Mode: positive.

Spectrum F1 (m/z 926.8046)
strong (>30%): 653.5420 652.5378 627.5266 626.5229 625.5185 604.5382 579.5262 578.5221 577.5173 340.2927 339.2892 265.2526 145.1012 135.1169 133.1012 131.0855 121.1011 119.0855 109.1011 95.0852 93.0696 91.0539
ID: The ion is C59H106NO6+. Class: Glycerolipids. The selected precursor is its M+2 isotope peak. It comes off at 27.4 min.

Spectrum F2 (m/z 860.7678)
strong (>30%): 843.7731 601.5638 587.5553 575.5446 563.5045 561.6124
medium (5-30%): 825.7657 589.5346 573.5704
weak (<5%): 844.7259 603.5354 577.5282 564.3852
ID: The ion is C54H102NO6+. It comes off at 27.3 min.

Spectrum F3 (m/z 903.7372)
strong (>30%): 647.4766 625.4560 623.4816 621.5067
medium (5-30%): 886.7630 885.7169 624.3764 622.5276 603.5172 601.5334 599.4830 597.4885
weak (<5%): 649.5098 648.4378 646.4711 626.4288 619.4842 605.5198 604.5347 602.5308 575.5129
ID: The ion is C57H100NaO6+. This scan alone may not settle the call. It comes off at 27.2 min.

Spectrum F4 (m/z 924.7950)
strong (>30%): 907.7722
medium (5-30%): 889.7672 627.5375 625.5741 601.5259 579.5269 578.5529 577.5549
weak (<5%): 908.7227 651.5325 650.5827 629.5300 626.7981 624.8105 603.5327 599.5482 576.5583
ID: Ion formula probably C59H106NO6+. This scan alone may not settle the call. It comes off at 27.2 min.
Peak formulas, by exact mass: 577.5549: C38H73O3+ | 625.5741: C39H77O5+ | 889.7672: C59H101O5+ loss of H2O + NH3 | 907.7722: C59H103O6+ loss of NH3

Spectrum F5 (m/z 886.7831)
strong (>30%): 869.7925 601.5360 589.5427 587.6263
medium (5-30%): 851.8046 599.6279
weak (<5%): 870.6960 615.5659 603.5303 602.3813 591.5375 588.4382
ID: The ion is C56H104NO6+. This scan alone may not settle the call. It comes off at 27.3 min.

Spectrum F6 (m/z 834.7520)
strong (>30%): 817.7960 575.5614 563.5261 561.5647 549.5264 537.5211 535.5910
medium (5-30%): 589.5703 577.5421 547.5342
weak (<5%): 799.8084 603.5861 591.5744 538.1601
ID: Ion formula probably C52H100NO6+. It comes off at 27.3 min.

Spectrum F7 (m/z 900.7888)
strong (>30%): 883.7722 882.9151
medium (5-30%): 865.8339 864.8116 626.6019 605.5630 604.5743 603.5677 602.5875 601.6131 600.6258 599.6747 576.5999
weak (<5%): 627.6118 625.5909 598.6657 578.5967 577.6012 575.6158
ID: Ion formula probably C57H104NO6+. The selected precursor is its M+2 isotope peak. It comes off at 27.3 min.

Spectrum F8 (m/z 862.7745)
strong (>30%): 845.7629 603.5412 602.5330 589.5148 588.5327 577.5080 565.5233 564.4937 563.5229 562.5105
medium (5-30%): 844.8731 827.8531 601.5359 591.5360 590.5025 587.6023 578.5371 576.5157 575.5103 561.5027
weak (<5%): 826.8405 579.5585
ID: Ion formula probably C54H102NO6+. The selected precursor is its M+2 isotope peak. It comes off at 27.4 min.

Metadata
Organism: Homo sapiens
Preparation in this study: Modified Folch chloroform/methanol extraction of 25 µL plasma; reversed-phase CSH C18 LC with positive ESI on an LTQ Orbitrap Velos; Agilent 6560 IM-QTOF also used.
Material: plasma
Extract: modified Folch chloroform/methanol
Method: LC-MS positive mode, Orbitrap Velos, CSH column
Title: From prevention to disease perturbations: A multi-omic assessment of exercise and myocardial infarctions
